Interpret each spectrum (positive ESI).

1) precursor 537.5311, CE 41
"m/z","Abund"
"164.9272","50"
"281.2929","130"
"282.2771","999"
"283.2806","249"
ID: Composition C34H69N2O2+; not identified further. This scan alone may not settle the call. Eluted at 17.0 min.
Assigned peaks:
281.2929 = C18H37N2+
282.2771 = C18H36NO+

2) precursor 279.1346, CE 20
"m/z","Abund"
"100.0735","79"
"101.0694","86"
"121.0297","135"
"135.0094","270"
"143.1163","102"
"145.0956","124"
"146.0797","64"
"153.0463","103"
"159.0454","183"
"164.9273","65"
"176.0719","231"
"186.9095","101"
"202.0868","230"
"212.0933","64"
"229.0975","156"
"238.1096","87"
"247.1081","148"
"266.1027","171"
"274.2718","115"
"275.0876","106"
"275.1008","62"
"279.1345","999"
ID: Mass differences fit CH4O to 247.1081. Ranked ion formulas (unconfirmed): C11H23N2O4S+ (68% of fragment height). The first would be C11H22N2O4S as [M+H]+. If C11H23N2O4S+: fragment formulas: 247.1081 C10H19N2O3S+, 238.1096 C9H20NO4S+, 229.0975 C10H17N2O2S+, 212.0933 C7H18NO4S+, 202.0868 C9H16NO2S+, 176.0719 C7H14NO2S+, 159.0454 C7H11O2S+, 153.0463 C7H9N2S+, 146.0797 C6H12NO3+, 145.0956 C6H13N2O2+, 143.1163 C7H15N2O+, 101.0694 C4H9N2O+. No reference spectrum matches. Eluted at 17.0 min.

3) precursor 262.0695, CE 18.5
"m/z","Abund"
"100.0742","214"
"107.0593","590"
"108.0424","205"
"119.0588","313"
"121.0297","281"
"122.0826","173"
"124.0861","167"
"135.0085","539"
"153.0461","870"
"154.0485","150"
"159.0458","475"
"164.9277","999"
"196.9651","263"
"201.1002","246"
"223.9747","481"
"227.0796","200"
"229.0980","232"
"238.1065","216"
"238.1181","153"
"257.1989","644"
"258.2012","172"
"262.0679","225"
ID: Fragments with one fitting formula: 119.0588 C7H7N2+, 107.0593 C6H7N2+. Formula: undetermined. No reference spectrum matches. Eluted at 17.1 min.

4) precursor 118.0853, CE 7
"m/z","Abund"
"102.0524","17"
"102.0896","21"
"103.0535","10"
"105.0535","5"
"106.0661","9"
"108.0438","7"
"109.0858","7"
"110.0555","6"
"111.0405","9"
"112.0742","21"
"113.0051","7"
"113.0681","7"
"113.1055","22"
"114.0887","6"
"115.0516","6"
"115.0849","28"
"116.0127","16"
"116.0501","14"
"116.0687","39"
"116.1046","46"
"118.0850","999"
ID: Composition C5H12NO2+; not identified further. This scan alone may not settle the call. Eluted at 17.0 min.

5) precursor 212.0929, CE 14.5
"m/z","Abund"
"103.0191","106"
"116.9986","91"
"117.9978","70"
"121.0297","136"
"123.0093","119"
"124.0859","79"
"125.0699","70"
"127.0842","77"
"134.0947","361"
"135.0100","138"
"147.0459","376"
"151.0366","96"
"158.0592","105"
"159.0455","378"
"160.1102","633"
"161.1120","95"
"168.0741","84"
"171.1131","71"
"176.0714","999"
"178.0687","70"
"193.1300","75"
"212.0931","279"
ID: Mass differences fit 2 H2O to 176.0714, C3H9NO2 to 121.0297. Fragments with one fitting formula: 134.0947 C9H12N+. Formula: undetermined. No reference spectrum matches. Eluted at 17.0 min.

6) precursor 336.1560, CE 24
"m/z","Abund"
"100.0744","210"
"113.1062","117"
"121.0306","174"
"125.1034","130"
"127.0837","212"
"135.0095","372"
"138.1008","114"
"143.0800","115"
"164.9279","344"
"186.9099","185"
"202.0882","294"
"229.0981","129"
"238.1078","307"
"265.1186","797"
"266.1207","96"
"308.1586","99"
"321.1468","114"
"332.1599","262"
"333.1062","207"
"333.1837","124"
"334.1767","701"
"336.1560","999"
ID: Fragments with one fitting formula: 143.0800 C6H11N2O2+, 138.1008 C7H12N3+, 113.1062 C6H13N2+. Formula: undetermined. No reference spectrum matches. Eluted at 17.1 min.

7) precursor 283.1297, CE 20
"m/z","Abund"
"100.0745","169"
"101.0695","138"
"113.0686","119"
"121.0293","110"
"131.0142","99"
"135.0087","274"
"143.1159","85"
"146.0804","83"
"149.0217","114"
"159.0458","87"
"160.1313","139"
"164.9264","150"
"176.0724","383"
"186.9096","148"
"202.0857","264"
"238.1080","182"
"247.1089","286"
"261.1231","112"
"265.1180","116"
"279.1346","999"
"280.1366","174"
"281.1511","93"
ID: Reads as metal adduct ion. Eluted at 17.0 min.

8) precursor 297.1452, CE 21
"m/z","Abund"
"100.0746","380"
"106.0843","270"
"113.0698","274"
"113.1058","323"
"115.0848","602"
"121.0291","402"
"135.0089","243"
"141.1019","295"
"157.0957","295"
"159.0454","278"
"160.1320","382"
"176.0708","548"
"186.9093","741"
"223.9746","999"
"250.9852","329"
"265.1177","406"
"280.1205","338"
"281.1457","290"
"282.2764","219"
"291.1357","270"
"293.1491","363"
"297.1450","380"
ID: Ion formula probably C19H21O3+. This spectrum alone may not be enough to confirm it. Much of the strong signal is not assigned to this ion. Eluted at 17.0 min.

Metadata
Sample origin: Homo sapiens
Mass spectrometer: Agilent 6550 QTOF
Sample metadata: method: HILIC positive mode; material: follicular fluid; clinical group: unexplained infertility; fertility status: UI; sample source: Follicular fluid
Study: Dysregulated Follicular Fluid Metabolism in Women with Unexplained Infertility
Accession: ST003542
